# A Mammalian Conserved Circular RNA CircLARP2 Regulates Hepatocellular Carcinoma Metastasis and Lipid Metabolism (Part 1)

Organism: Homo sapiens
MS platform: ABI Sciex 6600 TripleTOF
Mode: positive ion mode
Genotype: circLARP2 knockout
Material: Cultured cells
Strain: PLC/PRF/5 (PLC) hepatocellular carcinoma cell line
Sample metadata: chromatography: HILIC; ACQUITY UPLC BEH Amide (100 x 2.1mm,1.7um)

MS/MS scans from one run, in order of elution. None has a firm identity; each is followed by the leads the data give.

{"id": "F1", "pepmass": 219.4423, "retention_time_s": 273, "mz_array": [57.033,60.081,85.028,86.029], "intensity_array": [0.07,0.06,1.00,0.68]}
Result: Formula: undetermined. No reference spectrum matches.

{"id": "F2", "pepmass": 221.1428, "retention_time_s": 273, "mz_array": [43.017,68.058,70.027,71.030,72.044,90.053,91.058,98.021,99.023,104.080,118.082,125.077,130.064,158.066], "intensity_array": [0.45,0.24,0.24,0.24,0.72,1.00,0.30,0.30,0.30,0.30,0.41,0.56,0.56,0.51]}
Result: Fragments with one fitting formula: 72.044 C3H6NO+. Formula: undetermined. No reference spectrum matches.

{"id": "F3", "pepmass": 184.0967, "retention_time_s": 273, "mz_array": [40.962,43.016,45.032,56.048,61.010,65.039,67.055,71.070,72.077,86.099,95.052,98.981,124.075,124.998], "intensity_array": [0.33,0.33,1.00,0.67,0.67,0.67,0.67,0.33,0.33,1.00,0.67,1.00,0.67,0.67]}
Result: Ion formula probably C9H14NO3+. Another ion of the same compound would help confirm this. Some main peaks are unassigned, so the spectrum may be mixed.

{"id": "F4", "pepmass": 461.2092, "retention_time_s": 274, "mz_array": [242.098,395.159,395.176,461.212], "intensity_array": [1.00,0.09,0.09,0.18], "assignment": ["C9H17NNaO5+","","","C18H34N2NaO10+ (precursor)"]}
Result: Tentatively pantothenic acid, CC(C)(CO)C(O)C(=O)NCCC(=O)O (C9H17NO5, [2M+Na]+). Another ion of the same compound would help confirm this.

{"id": "F5", "pepmass": 355.1539, "retention_time_s": 274, "mz_array": [58.066,97.025,136.066,137.067,138.069,160.061,161.992,219.129,250.095,267.068,298.100,311.051], "intensity_array": [0.40,0.60,1.00,0.80,0.60,0.20,0.20,0.20,0.60,0.20,0.20,0.20], "assignment": ["C3H8N+","","","","C3H12N3OS+","C7H6N5+","","","C7H16N5O3S+","","",""]}
Result: The ion is C14H23N6O3S+. Class: 5'-deoxyribonucleosides.
Candidates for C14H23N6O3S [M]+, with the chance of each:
  S-Adenosylmethioninamine, C[S+](CCCN)CC1OC(n2cnc3c(N)ncnc32)C(O)C1O 0.30
  other 0.70

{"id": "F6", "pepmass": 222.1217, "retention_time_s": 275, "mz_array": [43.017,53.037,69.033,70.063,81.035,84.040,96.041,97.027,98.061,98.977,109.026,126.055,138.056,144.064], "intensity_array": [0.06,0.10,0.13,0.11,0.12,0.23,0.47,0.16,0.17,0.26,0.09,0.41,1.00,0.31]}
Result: Fragments with one fitting formula: 43.017 C2H3O+. Formula: undetermined. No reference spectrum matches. The spectrum may be mixed.

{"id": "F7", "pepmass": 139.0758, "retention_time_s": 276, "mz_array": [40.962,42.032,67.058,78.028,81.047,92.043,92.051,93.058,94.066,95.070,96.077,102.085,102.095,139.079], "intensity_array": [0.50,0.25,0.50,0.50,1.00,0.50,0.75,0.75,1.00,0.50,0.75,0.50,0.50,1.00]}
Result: Fragments with one fitting formula: 94.066 C6H8N+. Formula: undetermined. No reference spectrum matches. The spectrum may be mixed.

{"id": "F8", "pepmass": 265.1100, "retention_time_s": 276, "mz_array": [45.042,45.050,46.066,81.043,90.051,98.023,118.087,122.073,124.075,141.995,144.034,144.056], "intensity_array": [0.20,0.20,0.40,0.20,0.20,0.20,0.20,1.00,0.20,0.20,0.20,0.60], "assignment": ["","","C2H8N+","","","","","C3H12N3S+","","","","C8H6N3+"]}
Result: [M]+ of C12H17N4OS; a weak lead is Thiamine, Cc1ncc(C[n+]2csc(CCO)c2C)c(N)n1 or something close to it.
Candidates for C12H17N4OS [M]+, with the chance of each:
  Thiamine, Cc1ncc(C[n+]2csc(CCO)c2C)c(N)n1 0.33
  Cc1nc(N)cc(C[n+]2csc(CCO)c2C)n1 0.10
  other 0.57

{"id": "F9", "pepmass": 133.0314, "retention_time_s": 277, "mz_array": [41.039,42.043,44.050,44.979,45.054,46.993,58.994,61.010,70.070,70.993,72.001,85.012,87.024,87.100], "intensity_array": [0.19,0.18,0.34,0.91,0.10,0.13,0.19,1.00,0.28,0.17,0.46,0.13,0.19,0.31], "assignment": ["C3H5+ (loss of C2H4O2S)","","","CHS+ (loss of C4H8O2)","","","C2H3S+ (loss of C3H6O2)","C2H5S+ (loss of C3H4O2)","","","","C4H5S+ (loss of CH4O2)","",""]}
Result: Likely formula C5H8O2S ([M+H]+, ion C5H9O2S+).

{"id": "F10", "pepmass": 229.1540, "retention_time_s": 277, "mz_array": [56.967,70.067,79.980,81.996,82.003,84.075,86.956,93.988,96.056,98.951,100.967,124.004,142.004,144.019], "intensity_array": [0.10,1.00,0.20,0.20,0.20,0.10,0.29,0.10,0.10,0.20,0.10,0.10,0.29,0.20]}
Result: Ion formula probably C11H21N2O3+. This scan alone may not settle the call. Some main peaks are unassigned, so the spectrum may be mixed.

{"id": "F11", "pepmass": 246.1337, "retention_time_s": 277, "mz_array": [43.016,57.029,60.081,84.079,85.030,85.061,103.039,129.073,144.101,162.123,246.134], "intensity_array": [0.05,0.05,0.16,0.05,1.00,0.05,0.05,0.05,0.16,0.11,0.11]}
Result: Fragments with one fitting formula: 103.039 C4H7O3+, 60.081 C3H10N+. Formula: undetermined. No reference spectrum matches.

{"id": "F12", "pepmass": 102.0904, "retention_time_s": 277, "mz_array": [42.034,42.038,43.017,44.013,44.977,46.996,56.049,58.064,59.072,74.006,74.016,86.001], "intensity_array": [0.07,0.03,0.03,0.03,0.20,0.29,0.07,1.00,0.22,0.10,0.03,0.03], "assignment": ["C2H4N+ (loss of C3H8O)","","","","","","C3H6N+ (loss of C2H6O)","C3H8N+ (loss of C2H4O)","","","",""]}
Result: Ion formula probably C5H12NO+.
Candidates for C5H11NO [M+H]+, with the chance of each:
  N-Methylmorpholine, CN1CCOCC1 0.10
  other 0.90

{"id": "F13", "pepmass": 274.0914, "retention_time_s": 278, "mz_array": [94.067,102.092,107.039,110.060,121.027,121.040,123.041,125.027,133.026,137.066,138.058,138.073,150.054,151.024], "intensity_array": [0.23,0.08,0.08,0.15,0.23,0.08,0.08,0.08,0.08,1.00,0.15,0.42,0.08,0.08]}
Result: Ion formula probably C11H16NO7+. The call may need more than this one scan.

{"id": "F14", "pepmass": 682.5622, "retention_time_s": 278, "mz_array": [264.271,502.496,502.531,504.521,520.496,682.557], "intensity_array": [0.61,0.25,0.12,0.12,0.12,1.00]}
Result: The ion is C40H76NO7+.

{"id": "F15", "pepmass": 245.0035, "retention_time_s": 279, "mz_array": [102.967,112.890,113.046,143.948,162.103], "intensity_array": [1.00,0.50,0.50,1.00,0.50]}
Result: Likely inorganic or metal-containing ion. The spectrum may be mixed.

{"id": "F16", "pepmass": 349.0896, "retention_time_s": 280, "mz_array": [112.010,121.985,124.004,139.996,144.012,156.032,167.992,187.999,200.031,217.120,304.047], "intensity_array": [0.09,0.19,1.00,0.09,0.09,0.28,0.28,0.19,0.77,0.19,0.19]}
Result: Ranked ion formulas (unconfirmed): C11H18N4O7P+ (95% of fragment height). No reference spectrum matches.

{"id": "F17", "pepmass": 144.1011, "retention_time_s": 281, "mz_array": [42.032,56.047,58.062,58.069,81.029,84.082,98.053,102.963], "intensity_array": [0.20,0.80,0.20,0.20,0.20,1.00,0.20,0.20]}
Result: The ion is C7H14NO2+. Some main peaks are unassigned, so the spectrum may be mixed.

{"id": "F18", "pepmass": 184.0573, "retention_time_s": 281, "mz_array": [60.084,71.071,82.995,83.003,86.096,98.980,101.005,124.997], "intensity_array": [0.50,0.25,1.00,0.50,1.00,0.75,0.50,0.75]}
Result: The ion is C6H11NNaO4+. Another ion of the same compound would help confirm this. Some main peaks are unassigned, so the spectrum may be mixed.

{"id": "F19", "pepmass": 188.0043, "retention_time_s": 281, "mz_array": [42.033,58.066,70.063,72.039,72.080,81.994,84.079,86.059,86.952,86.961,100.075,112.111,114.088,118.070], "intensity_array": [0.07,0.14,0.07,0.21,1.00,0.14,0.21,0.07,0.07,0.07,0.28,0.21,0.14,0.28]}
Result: Formula: undetermined. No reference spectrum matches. The spectrum may be mixed.

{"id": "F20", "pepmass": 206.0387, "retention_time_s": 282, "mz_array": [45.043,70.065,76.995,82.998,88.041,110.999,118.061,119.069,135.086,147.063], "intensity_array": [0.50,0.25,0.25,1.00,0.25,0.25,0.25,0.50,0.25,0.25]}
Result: Formula: undetermined. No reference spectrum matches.

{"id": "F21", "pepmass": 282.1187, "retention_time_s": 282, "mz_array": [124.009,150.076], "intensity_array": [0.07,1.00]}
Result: The ion is C11H16N5O4+. Class: Purine nucleosides. This scan alone may not settle the call.

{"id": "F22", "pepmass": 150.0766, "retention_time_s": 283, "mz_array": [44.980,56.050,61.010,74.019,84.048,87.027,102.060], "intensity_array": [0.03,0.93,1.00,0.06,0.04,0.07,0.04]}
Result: Likely formula C5H11NO4 ([M+H]+, ion C5H12NO4+). Some main peaks are unassigned, so the spectrum may be mixed.

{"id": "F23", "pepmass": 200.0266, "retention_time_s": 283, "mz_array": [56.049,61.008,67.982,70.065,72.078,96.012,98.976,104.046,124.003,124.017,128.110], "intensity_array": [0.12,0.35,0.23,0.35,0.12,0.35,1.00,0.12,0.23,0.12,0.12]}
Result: Formula: undetermined. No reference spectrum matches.

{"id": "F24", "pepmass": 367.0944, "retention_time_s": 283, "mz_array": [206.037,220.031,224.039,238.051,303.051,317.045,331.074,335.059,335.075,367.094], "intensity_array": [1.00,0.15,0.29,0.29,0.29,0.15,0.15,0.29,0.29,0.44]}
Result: Neutral losses: 2 H2O to 331.074, C5H7NO3 to 238.051. Formula: undetermined. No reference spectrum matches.

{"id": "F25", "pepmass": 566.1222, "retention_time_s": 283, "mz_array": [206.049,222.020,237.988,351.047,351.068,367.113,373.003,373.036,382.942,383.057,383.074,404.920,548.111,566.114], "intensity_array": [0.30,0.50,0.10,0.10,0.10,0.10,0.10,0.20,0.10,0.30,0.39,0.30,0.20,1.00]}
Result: Neutral losses: H2O to 548.111. Ranked ion formulas (unconfirmed): C27H24N3O9S+ (80% of fragment height); C20H25FN3O15+ (85% of fragment height). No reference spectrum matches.

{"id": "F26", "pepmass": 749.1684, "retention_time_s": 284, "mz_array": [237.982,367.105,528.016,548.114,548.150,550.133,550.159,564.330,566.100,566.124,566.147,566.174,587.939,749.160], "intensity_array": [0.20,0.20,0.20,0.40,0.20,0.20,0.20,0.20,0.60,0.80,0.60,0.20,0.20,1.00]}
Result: Ranked ion formulas (unconfirmed): C37H33O17+ (85% of fragment height). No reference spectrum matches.

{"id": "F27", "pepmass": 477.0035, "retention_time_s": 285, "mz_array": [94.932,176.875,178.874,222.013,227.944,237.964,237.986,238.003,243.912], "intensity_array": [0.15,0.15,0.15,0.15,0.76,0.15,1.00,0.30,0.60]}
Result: Likely inorganic or metal-containing ion.

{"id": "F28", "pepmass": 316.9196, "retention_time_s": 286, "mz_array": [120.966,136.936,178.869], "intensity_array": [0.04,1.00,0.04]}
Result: Likely inorganic or metal-containing ion.

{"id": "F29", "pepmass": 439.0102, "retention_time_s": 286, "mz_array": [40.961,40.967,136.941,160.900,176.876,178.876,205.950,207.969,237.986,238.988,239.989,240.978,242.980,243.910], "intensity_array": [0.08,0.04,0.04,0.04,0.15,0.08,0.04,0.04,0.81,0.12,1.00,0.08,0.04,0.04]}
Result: Likely inorganic or metal-containing ion.
